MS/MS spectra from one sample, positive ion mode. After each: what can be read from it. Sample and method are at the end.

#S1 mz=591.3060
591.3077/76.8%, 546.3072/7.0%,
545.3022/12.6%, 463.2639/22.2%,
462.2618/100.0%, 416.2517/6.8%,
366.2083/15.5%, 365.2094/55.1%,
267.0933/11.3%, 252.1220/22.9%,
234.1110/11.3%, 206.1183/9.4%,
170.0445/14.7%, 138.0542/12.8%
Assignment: Losses from the precursor: C5H7NO3 to 462.2618. Tentative formulas, best first: C29H43N4O9+ (90% of fragment height). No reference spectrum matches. Retention time: 103 s.

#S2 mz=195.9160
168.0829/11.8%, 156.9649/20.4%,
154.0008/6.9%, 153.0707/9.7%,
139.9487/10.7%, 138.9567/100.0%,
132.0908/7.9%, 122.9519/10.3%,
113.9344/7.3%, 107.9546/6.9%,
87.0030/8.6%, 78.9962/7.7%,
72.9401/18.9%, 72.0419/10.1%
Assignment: Reads as inorganic or metal-containing ion. A better scan would help confirm this. Retention time: 119 s.

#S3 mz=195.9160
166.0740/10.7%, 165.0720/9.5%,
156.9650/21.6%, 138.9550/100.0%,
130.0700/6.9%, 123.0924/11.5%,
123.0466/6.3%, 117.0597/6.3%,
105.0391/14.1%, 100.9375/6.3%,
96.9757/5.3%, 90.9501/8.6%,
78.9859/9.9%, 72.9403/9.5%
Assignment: Reads as inorganic or metal-containing ion. A better scan would help confirm this. Retention time: 114 s.

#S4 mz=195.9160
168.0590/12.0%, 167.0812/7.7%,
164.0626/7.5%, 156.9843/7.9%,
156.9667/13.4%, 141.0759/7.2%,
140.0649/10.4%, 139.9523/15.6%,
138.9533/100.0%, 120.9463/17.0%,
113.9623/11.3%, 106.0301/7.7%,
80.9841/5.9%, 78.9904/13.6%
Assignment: Reads as inorganic or metal-containing ion. A better scan would help confirm this. Retention time: 125 s.

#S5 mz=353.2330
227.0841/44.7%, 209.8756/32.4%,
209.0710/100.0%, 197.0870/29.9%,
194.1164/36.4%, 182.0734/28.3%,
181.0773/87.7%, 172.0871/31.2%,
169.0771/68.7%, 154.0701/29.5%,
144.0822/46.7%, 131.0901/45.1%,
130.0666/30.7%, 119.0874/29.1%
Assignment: Low-mass fragments fit 144.0822 C10H10N+, 130.0666 C9H8N+. Often a marker: 130.0666 (indole methylene); isomers are possible. No formula scored well. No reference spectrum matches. Retention time: 87 s.

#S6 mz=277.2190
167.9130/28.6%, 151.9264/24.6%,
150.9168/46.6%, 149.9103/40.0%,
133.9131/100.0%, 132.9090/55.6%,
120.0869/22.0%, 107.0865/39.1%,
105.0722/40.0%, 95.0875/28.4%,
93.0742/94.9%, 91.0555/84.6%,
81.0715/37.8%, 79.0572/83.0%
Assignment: Ion formula C18H29O2+; adduct and structure open. Much of the strong signal is not assigned to this ion. Retention time: 85 s.

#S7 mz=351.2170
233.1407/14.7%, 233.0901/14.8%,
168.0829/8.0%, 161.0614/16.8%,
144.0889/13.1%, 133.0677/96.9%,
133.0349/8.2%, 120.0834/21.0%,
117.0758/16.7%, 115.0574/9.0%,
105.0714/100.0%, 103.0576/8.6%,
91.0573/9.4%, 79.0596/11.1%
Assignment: Low-mass fragments fit 105.0714 C8H9+. No formula scored well. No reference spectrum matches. Retention time: 91 s.

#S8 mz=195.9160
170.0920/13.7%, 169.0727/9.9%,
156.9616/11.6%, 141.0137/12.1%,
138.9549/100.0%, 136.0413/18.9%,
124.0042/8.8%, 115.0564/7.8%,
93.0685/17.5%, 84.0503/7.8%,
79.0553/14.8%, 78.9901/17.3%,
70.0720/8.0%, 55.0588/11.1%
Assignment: Reads as inorganic or metal-containing ion. A better scan would help confirm this. Retention time: 103 s.

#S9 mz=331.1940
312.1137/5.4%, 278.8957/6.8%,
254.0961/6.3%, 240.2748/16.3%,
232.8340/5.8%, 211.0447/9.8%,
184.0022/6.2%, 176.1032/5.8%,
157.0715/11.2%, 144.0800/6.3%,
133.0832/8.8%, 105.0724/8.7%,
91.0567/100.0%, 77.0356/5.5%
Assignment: Tentative composition C21H23N4+. A better scan would help confirm this. Much of the strong signal is not assigned to this ion. Retention time: 126 s.

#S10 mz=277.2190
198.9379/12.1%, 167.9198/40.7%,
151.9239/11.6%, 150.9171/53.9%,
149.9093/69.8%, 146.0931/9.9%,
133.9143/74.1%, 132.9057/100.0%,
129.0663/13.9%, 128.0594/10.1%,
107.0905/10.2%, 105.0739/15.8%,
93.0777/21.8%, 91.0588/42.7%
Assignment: Tentative composition C18H29O2+. A better scan would help confirm this. Much of the strong signal is not assigned to this ion. Retention time: 109 s.

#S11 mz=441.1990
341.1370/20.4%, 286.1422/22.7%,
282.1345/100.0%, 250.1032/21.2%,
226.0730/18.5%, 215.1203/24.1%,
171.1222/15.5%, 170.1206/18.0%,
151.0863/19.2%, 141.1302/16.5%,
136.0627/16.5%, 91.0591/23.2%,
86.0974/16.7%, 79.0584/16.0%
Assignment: Low-mass fragments fit 136.0627 C5H6N5+, 86.0974 C5H12N+. Often a marker: 136.0627 (protonated adenine), 86.0974 (leucine or isoleucine immonium); isomers are possible. No formula scored well. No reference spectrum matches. Retention time: 92 s.

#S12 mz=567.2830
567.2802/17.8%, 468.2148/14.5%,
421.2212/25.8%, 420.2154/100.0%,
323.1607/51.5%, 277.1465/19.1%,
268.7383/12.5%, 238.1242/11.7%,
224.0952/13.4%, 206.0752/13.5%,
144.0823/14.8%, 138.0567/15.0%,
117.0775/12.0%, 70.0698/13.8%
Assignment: Low-mass fragments fit 144.0823 C10H10N+, 138.0567 C7H8NO2+. No formula scored well. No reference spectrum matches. Retention time: 112 s.

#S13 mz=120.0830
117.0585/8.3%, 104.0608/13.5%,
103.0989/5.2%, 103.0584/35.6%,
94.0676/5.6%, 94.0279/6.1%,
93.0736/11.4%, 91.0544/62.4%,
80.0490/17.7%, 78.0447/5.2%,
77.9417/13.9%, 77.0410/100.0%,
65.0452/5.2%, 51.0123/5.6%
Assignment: No formula scored well. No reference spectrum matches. Retention time: 85 s.

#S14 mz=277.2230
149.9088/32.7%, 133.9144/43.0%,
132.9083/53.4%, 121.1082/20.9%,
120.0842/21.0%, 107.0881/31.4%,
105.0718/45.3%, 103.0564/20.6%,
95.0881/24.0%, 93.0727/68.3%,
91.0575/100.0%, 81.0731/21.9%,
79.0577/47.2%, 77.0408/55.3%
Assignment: No formula scored well. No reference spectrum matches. Retention time: 83 s.

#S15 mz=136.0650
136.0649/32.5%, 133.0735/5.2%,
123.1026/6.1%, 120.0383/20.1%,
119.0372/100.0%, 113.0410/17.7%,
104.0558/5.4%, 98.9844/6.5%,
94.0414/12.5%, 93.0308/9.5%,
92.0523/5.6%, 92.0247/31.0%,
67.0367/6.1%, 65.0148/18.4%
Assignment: Losses from the precursor: NH3 to 119.0372. No formula scored well. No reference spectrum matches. Retention time: 80 s.

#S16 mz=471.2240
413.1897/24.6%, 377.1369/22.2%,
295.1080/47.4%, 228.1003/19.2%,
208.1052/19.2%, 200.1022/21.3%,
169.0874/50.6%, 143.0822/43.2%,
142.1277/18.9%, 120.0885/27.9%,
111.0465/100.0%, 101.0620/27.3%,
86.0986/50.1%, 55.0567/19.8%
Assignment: Low-mass fragments fit 143.0822 C6H11N2O2+. No formula scored well. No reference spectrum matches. Retention time: 88 s.

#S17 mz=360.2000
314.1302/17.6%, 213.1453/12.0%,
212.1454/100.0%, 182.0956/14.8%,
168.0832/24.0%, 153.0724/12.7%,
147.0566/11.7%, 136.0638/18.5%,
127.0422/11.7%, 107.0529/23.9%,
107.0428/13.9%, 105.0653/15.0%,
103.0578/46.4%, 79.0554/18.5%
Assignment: Tentative composition C21H27FNO3+. Retention time: 88 s.
Candidates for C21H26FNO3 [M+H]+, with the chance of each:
- 0.49 florbetaben, CNc1ccc(C=Cc2ccc(OCCOCCOCCF)cc2)cc1
- 0.51 something else

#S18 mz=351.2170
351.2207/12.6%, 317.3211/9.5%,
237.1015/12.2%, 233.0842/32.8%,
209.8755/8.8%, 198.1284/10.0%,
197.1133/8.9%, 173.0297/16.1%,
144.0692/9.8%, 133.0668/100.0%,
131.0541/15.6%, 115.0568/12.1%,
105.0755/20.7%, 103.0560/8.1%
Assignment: No formula scored well. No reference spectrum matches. Retention time: 90 s.

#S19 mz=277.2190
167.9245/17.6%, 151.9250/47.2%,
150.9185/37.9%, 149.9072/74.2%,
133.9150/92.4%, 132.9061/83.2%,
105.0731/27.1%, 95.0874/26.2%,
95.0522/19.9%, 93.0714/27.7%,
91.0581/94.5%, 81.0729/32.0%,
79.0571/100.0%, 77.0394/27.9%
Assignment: Tentative composition C18H29O2+. Much of the strong signal is not assigned to this ion. Retention time: 107 s.

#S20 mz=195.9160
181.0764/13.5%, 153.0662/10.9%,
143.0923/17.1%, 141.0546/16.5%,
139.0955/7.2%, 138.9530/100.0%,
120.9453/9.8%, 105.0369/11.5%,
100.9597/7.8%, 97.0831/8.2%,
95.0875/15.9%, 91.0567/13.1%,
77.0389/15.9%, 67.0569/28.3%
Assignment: Reads as inorganic or metal-containing ion. A better scan would help confirm this. Retention time: 112 s.

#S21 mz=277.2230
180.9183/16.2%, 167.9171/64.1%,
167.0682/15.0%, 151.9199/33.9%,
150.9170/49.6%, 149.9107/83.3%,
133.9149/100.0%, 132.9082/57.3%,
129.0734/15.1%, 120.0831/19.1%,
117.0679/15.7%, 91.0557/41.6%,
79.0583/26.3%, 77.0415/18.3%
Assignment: No formula scored well. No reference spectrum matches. Retention time: 86 s.

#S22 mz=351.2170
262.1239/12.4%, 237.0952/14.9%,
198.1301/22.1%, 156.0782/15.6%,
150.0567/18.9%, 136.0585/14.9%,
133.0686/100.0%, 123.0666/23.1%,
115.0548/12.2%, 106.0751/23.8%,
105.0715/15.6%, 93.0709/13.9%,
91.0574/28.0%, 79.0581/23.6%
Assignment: Low-mass fragments fit 115.0548 C9H7+, 93.0709 C7H9+. No formula scored well. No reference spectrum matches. Retention time: 89 s.

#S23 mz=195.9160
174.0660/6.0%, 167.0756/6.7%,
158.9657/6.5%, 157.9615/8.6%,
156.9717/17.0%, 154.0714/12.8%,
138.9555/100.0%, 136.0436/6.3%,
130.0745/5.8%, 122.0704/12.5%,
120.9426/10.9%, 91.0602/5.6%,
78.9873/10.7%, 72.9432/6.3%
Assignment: Reads as inorganic or metal-containing ion. A better scan would help confirm this. Retention time: 124 s.

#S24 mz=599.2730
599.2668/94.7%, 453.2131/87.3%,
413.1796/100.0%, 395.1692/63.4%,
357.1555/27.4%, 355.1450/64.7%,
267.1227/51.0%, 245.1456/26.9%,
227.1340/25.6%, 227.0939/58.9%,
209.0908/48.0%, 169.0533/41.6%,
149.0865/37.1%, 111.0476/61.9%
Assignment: Losses from the precursor: C6H10O4 to 453.2131. No formula scored well. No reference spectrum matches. Retention time: 120 s.

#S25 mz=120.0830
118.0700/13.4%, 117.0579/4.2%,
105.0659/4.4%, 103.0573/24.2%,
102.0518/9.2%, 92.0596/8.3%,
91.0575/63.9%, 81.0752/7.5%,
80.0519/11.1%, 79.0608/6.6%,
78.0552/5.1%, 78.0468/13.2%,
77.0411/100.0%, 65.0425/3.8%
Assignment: Losses from the precursor: NH3 to 103.0573. No formula scored well. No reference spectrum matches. Retention time: 85 s.

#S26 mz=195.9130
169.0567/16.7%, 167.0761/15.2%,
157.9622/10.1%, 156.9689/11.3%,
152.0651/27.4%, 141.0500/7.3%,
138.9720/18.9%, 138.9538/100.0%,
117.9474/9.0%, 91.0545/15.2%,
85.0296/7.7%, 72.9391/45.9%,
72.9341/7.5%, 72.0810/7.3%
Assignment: No formula scored well. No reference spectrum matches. Retention time: 129 s.

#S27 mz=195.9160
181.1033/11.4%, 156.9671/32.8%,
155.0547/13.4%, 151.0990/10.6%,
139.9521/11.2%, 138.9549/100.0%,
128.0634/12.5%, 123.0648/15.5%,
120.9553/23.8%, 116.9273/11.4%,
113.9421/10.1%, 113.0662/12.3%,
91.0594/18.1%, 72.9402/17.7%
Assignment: No formula scored well. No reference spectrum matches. Retention time: 98 s.

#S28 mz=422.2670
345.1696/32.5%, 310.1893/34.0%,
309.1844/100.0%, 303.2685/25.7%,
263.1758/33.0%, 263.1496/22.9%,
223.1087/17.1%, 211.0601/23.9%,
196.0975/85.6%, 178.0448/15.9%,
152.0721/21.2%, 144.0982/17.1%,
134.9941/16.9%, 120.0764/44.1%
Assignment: Low-mass fragments fit 152.0721 C8H10NO2+. No formula scored well. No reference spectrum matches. Retention time: 84 s.

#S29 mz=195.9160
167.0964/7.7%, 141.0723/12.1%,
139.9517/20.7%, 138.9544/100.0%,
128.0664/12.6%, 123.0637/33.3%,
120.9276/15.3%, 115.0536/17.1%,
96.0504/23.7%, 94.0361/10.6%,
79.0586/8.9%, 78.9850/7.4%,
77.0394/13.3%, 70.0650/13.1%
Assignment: No formula scored well. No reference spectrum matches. Retention time: 97 s.

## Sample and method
MS platform: Xevo G2 Q-Tof
Preparation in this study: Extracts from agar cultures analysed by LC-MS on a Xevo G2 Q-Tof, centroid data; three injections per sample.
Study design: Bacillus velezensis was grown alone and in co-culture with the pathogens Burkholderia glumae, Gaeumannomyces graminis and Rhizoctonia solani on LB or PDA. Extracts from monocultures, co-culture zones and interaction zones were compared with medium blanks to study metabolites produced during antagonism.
Run type: medium control
Medium: PDA
Title: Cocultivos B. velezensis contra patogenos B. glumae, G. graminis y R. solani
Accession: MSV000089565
